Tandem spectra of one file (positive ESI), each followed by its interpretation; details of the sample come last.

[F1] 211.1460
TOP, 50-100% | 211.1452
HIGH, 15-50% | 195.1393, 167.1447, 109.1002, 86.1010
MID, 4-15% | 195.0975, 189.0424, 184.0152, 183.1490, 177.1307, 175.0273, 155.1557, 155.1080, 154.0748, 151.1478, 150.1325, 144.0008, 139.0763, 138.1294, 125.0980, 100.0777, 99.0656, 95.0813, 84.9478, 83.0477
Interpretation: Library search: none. No formula scored well. Small ions: 167.1447 C11H19O+, 155.1557 C9H19N2+, 155.1080 C9H15O2+, 138.1294 C9H16N+. Observed at 3.7 min.

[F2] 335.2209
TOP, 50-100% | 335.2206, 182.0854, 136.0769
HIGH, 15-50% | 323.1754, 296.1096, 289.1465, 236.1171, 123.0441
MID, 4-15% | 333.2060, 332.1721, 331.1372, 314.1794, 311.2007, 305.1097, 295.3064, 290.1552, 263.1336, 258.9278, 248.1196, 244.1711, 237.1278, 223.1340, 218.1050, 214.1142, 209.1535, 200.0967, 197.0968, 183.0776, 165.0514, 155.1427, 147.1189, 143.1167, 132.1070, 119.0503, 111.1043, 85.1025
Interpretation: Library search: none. No formula scored well. Small ions: 85.1025 C6H13+. Observed at 3.7 min.

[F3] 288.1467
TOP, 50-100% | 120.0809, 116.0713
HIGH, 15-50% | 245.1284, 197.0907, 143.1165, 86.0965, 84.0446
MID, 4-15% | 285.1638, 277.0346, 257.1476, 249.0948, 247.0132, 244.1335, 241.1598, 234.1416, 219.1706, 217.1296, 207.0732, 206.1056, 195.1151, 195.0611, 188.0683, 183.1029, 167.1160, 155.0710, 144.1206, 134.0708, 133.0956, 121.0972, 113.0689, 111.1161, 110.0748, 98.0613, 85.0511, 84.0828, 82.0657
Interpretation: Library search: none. No formula scored well. Small ions: 121.0972 C4H13N2O2+, 116.0713 C5H10NO2+, 111.1161 C8H15+, 98.0613 C5H8NO+, 86.0965 C5H12N+, 84.0446 C4H6NO+, 82.0657 C5H8N+. Often a marker: 86.0965 (leucine or isoleucine immonium), 84.0446 (glutamate or glutamine fragment); isomers are possible. Observed at 1.8 min.

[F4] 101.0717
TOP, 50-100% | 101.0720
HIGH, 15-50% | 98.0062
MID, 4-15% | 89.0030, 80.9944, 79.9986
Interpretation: Tentative composition C4H9N2O+. A better scan would help confirm this. Observed at 8.7 min.

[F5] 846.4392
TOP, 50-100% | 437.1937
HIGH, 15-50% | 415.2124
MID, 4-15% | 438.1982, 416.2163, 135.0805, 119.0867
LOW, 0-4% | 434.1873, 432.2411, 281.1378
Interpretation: Tentative composition C48H64NO12+. Another ion of the same compound would help confirm this. Observed at 4.0 min.
Fragment ions: 437.1937 C33H25O+ | 415.2124 C24H31O6+ | 135.0805 C9H11O+ | 119.0867 C9H11+

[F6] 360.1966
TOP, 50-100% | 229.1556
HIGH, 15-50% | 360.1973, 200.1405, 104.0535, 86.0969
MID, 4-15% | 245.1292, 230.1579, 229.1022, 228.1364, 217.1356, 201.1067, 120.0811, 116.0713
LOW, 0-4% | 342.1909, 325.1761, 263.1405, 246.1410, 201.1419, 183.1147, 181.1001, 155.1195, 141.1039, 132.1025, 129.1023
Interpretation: Ion C16H30N3O4S+, likely [M+H]+ of C16H29N3O4S; structure open. Observed at 2.4 min.
Chance of each structure for C16H29N3O4S [M+H]+: Met-Pro-Ile, CCC(C)C(NC(=O)C1CCCN1C(=O)C(N)CCSC)C(=O)O, p=26% | Met-Pro-Leu, CSCCC(N)C(=O)N1CCCC1C(=O)NC(CC(C)C)C(=O)O, p=21% | none of these, p=53%
Fragment ions: 360.1973 C16H30N3O4S+ (precursor) | 245.1292 C14H17N2O2+ (loss of C2H13NO2S) | 229.1556 C11H21N2O3+ (loss of C5H9NOS) | 229.1022 C10H17N2O2S+ (loss of C6H13NO2) | 217.1356 C13H17N2O+ (loss of C3H13NO3S) | 201.1067 C9H17N2OS+ (loss of C7H13NO3) | 200.1405 C9H18N3O2+ (loss of C7H12O2S) | 116.0713 C5H10NO2+ | 104.0535 C4H10NS+ | 86.0969 C5H12N+

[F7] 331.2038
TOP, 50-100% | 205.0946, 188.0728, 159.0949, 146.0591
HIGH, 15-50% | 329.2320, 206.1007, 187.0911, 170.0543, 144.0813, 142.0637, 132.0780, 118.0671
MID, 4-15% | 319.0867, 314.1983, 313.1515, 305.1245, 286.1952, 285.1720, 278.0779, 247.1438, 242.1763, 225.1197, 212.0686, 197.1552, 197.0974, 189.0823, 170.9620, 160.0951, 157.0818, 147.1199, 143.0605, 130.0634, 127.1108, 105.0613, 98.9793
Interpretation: Likely Trp-C8:0, CCCCCCCC(=O)NC(Cc1c[nH]c2ccccc12)C(=O)O or a close isomer (C19H26N2O3, [M+H]+). Much of the strong signal is not assigned to this ion. Observed at 3.7 min.

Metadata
Study organism: Homo sapiens
Acquired on: maXis
Run details: extract: SPE, 100% methanol elution; method: C18 reverse phase, positive ESI, maXis Impact HD; material: culture supernatant; strain: Clostridium clostridioforme WAL-7855; medium: tryptic soy broth; setting: anaerobic
Study: HMP cultures full set
